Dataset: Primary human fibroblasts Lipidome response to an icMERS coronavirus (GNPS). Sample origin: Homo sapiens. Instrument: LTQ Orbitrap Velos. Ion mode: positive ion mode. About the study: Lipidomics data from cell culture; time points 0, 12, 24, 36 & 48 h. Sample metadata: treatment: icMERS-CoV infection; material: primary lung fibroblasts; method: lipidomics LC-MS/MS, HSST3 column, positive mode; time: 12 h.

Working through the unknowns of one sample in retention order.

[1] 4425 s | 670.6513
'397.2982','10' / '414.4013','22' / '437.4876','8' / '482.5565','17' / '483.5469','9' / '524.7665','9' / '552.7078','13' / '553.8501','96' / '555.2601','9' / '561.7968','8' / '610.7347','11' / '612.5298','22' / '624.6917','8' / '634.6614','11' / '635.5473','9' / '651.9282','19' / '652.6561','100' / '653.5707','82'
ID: Best ion formula, uncertain: C45H84NO2+. This scan alone may not settle the call.

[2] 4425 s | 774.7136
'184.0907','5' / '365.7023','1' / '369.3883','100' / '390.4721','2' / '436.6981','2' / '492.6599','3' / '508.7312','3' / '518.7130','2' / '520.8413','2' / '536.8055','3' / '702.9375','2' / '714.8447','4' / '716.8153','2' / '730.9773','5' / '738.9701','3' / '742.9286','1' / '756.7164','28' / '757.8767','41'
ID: Best ion formula, uncertain: C53H92NO2+. This scan alone may not settle the call.

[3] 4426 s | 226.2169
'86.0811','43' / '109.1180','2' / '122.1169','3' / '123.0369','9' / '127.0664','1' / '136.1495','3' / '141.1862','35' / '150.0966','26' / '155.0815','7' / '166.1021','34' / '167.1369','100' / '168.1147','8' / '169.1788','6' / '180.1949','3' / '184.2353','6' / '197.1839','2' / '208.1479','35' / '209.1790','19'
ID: Best ion formula, uncertain: C14H28NO+. This scan alone may not settle the call. Much of the strong signal is not assigned to this ion.

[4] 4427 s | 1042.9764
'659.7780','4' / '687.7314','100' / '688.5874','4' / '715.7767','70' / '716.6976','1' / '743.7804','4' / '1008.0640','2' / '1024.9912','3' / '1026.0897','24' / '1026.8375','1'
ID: Best ion formula, uncertain: C67H128NO6+.

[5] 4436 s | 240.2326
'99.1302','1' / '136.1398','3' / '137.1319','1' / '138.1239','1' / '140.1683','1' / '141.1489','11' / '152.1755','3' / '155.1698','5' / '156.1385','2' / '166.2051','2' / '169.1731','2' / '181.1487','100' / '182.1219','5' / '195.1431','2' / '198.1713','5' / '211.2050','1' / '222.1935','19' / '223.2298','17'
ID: Best ion formula, uncertain: C15H30NO+. This scan alone may not settle the call. Much of the strong signal is not assigned to this ion.

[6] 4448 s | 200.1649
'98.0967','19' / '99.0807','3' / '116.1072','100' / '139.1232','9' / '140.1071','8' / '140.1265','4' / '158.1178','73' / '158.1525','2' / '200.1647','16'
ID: Main product ions: 158.1178 C8H16NO2+, 140.1071 C8H14NO+, 116.1072 C6H14NO+, 98.0967 C6H12N+. Ion C11H22NO2+, likely [M+H]+ of C11H21NO2; structure open.

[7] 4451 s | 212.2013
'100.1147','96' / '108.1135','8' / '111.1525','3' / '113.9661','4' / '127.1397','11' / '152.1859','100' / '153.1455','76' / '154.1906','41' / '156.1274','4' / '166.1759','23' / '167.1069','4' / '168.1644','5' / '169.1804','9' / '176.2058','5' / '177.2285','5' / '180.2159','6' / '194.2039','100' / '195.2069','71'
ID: Best ion formula, uncertain: C13H26NO+. This scan alone may not settle the call. Much of the strong signal is not assigned to this ion.

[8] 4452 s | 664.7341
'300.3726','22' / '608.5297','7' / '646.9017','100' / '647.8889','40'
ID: Likely inorganic or metal-containing ion. This scan alone may not settle the call.

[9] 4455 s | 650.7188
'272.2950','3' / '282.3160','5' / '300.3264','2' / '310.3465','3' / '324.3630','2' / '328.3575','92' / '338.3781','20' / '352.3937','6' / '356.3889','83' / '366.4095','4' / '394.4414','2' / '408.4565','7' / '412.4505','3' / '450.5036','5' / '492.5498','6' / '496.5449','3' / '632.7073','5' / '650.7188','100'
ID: Best ion formula, uncertain: C44H92NO+.

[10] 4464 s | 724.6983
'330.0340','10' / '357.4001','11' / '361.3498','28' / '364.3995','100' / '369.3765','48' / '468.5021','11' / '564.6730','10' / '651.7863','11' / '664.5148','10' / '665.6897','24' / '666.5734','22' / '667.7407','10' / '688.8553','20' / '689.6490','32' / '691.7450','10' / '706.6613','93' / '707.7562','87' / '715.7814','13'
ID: Composition C49H90NO2+; not identified further. This scan alone may not settle the call.

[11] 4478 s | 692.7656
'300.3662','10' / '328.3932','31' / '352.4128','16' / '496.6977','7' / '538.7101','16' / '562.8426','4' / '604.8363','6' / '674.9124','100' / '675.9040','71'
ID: Likely inorganic or metal-containing ion.

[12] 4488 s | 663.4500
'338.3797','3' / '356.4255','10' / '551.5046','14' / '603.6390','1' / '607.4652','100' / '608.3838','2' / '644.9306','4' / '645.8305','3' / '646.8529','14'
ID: Tentatively Tris(2,4-di-tert-butylphenyl)phosphate, CC(C)(C)c1ccc(OP(=O)(Oc2ccc(C(C)(C)C)cc2C(C)(C)C)Oc2ccc(C(C)(C)C)cc2C(C)(C)C)c(C(C)(C)C)c1 (C42H63O4P, [M+H]+). This scan alone may not settle the call.
Structure candidates for C42H63O4P [M+H]+, most likely first: Tris(2,4-di-tert-butylphenyl)phosphate, CC(C)(C)c1ccc(OP(=O)(Oc2ccc(C(C)(C)C)cc2C(C)(C)C)Oc2ccc(C(C)(C)C)cc2C(C)(C)C)c(C(C)(C)C)c1 (0.61) | not listed (0.39)

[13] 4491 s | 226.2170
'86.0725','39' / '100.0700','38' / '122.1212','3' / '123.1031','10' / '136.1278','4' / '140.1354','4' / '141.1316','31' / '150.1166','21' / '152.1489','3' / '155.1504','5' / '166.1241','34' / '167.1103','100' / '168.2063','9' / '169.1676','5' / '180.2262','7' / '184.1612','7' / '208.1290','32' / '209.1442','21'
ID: Best ion formula, uncertain: C14H28NO+. This scan alone may not settle the call. Much of the strong signal is not assigned to this ion.

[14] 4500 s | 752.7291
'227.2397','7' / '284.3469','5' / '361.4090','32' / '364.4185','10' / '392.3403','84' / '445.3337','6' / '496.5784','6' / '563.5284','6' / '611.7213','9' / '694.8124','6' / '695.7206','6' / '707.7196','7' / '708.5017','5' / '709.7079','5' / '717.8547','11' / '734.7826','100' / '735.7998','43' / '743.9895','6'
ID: Best ion formula, uncertain: C51H94NO2+. This scan alone may not settle the call.

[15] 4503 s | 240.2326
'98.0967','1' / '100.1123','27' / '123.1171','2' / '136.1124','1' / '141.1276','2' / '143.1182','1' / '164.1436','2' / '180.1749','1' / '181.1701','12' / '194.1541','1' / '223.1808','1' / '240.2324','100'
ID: Best ion formula, uncertain: C15H30NO+.
